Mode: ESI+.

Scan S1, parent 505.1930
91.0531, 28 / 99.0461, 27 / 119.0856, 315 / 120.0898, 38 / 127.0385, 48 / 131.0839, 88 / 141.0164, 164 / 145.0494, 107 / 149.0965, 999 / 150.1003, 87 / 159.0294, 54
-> Ion formula probably C22H33O13+. This ion alone may not settle the call. Estimated probability 0.51. RT = 182 s.
Peak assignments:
m/z 159.0294 C6H7O5+
m/z 149.0965 C10H13O+
m/z 145.0494 C6H9O4+
m/z 127.0385 C6H7O3+
m/z 119.0856 C9H11+

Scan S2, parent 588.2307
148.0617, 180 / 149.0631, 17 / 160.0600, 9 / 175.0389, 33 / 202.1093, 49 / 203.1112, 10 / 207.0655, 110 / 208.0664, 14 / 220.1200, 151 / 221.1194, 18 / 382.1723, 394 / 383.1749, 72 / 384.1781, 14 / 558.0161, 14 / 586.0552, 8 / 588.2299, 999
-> Ion formula probably C27H34N5O10+. Estimated probability 0.54. RT = 207 s.
Peak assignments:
m/z 588.2299 precursor
m/z 382.1723 C16H24N5O6+
m/z 220.1200 C10H14N5O+
m/z 202.1093 C10H12N5+
m/z 175.0389 C10H7O3+
m/z 148.0617 C6H6N5+
Candidates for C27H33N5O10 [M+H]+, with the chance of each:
COc1cc(C=CC(=O)OCC2OC(OCC(C)=CCNc3ncnc4nc[nH]c34)C(O)C(O)C2O)cc(OC)c1O (in silico), p=10%
not listed, p=90%

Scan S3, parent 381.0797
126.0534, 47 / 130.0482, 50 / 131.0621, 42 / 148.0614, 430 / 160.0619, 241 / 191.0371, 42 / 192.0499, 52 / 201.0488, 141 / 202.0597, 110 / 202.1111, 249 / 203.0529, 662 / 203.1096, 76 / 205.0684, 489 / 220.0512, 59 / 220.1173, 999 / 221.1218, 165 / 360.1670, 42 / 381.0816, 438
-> Ion formula probably C15H18NaO10+. This scan alone may not settle the call. Much of the strong signal is not assigned to this ion. RT = 18 s

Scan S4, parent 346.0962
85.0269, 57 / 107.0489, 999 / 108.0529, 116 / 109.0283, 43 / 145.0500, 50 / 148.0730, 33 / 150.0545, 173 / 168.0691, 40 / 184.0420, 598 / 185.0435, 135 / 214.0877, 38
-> Tentatively p-Hydroxybenzyldesulphoglucosinolate, OCC1OC(SC(Cc2ccc(O)cc2)=NO)C(O)C(O)C1O (C14H19NO7S, [M+H]+). Estimated probability 0.56. RT = 26 s.
Peak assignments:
m/z 184.0420 C8H10NO2S+ loss of C6H10O5
m/z 168.0691 C5H14NO3S+ loss of C9H6O4
m/z 150.0545 C8H8NO2+ loss of C6H12O5S
m/z 145.0500 C6H9O4+
m/z 109.0283 C6H5O2+
m/z 107.0489 C7H7O+
Candidates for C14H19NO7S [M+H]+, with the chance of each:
p-Hydroxybenzyldesulphoglucosinolate, OCC1OC(SC(Cc2ccc(O)cc2)=NO)C(O)C(O)C1O, p=56%
not listed, p=44%

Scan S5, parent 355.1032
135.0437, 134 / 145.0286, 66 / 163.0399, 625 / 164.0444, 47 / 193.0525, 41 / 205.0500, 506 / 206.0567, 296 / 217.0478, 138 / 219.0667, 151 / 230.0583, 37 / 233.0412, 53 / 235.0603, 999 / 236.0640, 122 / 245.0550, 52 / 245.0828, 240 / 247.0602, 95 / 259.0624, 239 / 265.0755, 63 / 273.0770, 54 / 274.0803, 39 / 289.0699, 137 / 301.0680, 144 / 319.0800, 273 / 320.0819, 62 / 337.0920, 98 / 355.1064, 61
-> Likely Isobiflorin, Cc1cc(=O)c2c(O)cc(O)c(C3OC(CO)C(O)C(O)C3O)c2o1 or a close isomer (C16H18O9, [M+H]+). Estimated probability 0.80. RT = 113 s.
Peak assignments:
m/z 355.1064 precursor
m/z 337.0920 C16H17O8+ loss of H2O
m/z 319.0800 C16H15O7+ loss of 2 H2O
m/z 289.0699 C15H13O6+ loss of CH6O3
m/z 247.0602 C13H11O5+ loss of C3H8O4
m/z 235.0603 C12H11O5+ loss of C4H8O4
m/z 206.0567 C11H10O4+•
m/z 205.0500 C11H9O4+ loss of C5H10O5
m/z 145.0286 C9H5O2+
m/z 135.0437 C8H7O2+
Candidates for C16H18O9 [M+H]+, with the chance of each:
Isobiflorin, Cc1cc(=O)c2c(O)cc(O)c(C3OC(CO)C(O)C(O)C3O)c2o1, p=42%
Biflorin, Cc1cc(=O)c2c(O)c(C3OC(CO)C(O)C(O)C3O)c(O)cc2o1, p=13%
Cc1cc(=O)c2c(O)cc(O)c(C3OC(C(O)CO)C(O)C3O)c2o1 (in silico), p=3%
not listed, p=42%

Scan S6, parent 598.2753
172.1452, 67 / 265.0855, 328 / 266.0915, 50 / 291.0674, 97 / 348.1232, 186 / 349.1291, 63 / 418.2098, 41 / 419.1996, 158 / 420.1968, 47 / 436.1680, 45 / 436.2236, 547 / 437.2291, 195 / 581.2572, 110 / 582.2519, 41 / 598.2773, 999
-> Likely formula C31H39N3O9 ([M+H]+, ion C31H40N3O9+). This scan alone may not settle the call. Estimated probability 0.92. RT = 165 s.
Peak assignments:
m/z 598.2773 precursor
m/z 436.2236 C25H30N3O4+ loss of C6H10O5
m/z 419.1996 C30H27O2+ loss of CH13N3O7
m/z 348.1232 C21H18NO4+
m/z 265.0855 C17H13O3+
m/z 172.1452 C8H18N3O+
Candidates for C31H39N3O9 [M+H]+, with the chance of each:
O=C1C=Cc2ccc(OC3OC(CO)C(O)C(O)C3O)c(c2)Oc2ccc(cc2)C=CC(=O)NCCCNCCCCN1, p=41%
O=C1C=Cc2ccc(cc2)Oc2cc(ccc2OC2OC(CO)C(O)C(O)C2O)C=CC(=O)NCCCNCCCCN1 (in silico), p=6%
not listed, p=53%

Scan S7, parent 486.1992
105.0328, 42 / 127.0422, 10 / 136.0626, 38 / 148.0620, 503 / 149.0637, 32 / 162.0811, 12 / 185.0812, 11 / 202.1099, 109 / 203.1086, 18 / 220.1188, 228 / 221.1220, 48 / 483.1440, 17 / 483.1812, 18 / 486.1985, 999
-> Likely formula C23H27N5O7 ([M+H]+, ion C23H28N5O7+). Estimated probability 0.90. RT = 197 s.
Peak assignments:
m/z 486.1985 precursor
m/z 202.1099 C12H14N2O+•
m/z 148.0620 C6H6N5+
m/z 136.0626 C5H6N5+
m/z 105.0328 C7H5O+
Candidates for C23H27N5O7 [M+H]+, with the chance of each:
CC(=CCNc1ncnc2nc[nH]c12)COC1OC(COC(=O)c2ccccc2)C(O)C(O)C1O (in silico), p=15%
CC(=CCNc1ncnc2nc[nH]c12)COC1OC(CO)C(O)C(O)C1OC(=O)c1ccccc1 (in silico), p=4%
not listed, p=81%

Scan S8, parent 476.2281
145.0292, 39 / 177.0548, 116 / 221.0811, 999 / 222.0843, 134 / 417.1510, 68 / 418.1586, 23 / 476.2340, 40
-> Ion formula probably C25H34NO8+. Estimated probability 0.62. RT = 197 s.
Peak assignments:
m/z 221.0811 C12H13O4+
m/z 177.0548 C10H9O3+

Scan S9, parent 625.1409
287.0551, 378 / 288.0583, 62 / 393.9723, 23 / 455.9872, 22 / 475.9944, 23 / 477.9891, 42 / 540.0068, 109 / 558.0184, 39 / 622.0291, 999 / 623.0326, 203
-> Likely formula C27H28O17 ([M+H]+, ion C27H29O17+). Much of the strong signal is not assigned to this ion. RT = 214 s

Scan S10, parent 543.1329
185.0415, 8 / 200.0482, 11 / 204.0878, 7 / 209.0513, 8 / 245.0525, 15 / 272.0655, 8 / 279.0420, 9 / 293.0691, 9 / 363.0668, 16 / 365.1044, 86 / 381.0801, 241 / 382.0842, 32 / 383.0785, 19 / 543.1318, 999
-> Likely formula C21H28O15 ([M+Na]+, ion C21H28NaO15+). Estimated probability 0.89. RT = 15 s.
Peak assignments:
m/z 543.1318 precursor
m/z 383.0785 C11H20NaO13+ loss of C10H8O2
m/z 381.0801 C15H18NaO10+ loss of C6H10O5
m/z 365.1044 C12H22NaO11+ loss of C9H6O4

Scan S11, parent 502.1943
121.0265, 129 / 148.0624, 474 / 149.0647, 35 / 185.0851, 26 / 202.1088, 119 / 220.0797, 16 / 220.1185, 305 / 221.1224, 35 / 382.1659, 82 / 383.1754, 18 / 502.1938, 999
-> Ion formula probably C23H28N5O8+. Estimated probability 0.51. RT = 164 s.
Peak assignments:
m/z 502.1938 precursor
m/z 202.1088 C10H12N5+
m/z 148.0624 C6H6N5+
m/z 121.0265 C5H3N3O+•

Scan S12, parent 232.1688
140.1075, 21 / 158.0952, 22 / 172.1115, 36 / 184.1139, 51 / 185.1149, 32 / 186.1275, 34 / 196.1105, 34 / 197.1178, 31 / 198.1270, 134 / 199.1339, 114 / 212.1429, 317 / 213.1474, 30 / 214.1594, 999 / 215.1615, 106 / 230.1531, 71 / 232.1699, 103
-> Likely formula C15H21NO ([M+H]+, ion C15H22NO+). Estimated probability 0.87. RT = 211 s.
Peak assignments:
m/z 232.1699 precursor
m/z 214.1594 C15H20N+ loss of H2O
m/z 198.1270 C14H16N+ loss of CH6O

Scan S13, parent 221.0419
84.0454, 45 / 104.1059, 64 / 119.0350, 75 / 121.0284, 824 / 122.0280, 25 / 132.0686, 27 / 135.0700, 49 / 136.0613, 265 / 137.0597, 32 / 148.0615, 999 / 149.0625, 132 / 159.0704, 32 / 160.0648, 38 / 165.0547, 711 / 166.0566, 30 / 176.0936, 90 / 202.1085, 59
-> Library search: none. Formula: undetermined. Small ions: 119.0350 C5H3N4+. RT = 18 s

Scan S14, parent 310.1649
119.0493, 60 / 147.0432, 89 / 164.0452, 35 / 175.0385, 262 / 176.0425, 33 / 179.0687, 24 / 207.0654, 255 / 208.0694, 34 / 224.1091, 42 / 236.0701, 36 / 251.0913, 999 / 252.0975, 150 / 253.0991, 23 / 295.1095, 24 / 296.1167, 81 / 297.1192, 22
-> Ion formula probably C16H24NO5+. The call may need more than this one scan. Estimated probability 0.69. RT = 171 s.
Peak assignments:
m/z 251.0913 C13H15O5+ loss of C3H9N
m/z 207.0654 C11H11O4+ loss of C5H13NO
m/z 147.0432 C9H7O2+ loss of C7H17NO3
m/z 119.0493 C8H7O+ loss of C8H17NO4

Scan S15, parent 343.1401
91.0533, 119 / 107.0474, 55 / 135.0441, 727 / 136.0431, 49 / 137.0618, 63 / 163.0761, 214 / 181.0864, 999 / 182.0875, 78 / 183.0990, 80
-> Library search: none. Formula: undetermined. Precursor loses C6H10O5 to 181.0864, C6H12O6 to 163.0761. RT = 204 s

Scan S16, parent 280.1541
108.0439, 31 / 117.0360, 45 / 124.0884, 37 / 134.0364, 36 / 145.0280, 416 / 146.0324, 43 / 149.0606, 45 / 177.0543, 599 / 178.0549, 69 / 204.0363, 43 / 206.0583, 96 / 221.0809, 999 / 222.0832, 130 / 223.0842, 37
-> Likely Feruloylcholine, COc1cc(C=CC(=O)OCC[N+](C)(C)C)ccc1O (C15H22NO4, [M]+). Likely class: Cinnamic acids and derivatives. Estimated probability 0.77. RT = 168 s.
Peak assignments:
m/z 221.0809 C12H13O4+ (*CCOC(=O)C=Cc1ccc(O)c(OC)c1)
m/z 177.0543 C10H9O3+ feruloyl acylium
m/z 149.0606 C9H9O2+ (*C=Cc1ccc(O)c(OC)c1)
m/z 145.0280 C9H5O2+ loss of C6H17NO2
Candidates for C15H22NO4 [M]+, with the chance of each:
Feruloylcholine, COc1cc(C=CC(=O)OCC[N+](C)(C)C)ccc1O, p=77%
COc1ccc(C=CC(=O)OCC[N+](C)(C)C)cc1O, p=5%
not listed, p=18%

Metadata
Source given for the study: food metagenome
Mass spectrometer: maXis
Study design: Global FoodOmics survey of thousands of food and beverage samples, ethanol-extracted and profiled by untargeted LC-MS/MS. It includes a cider fermentation time series of apple juice and skin sampled over fermentation days across orchards and apple varieties.
Method: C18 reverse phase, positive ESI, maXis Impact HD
Material: food
Extract: ethanol-water
Study: GFOP - Food - Plate1-26;28
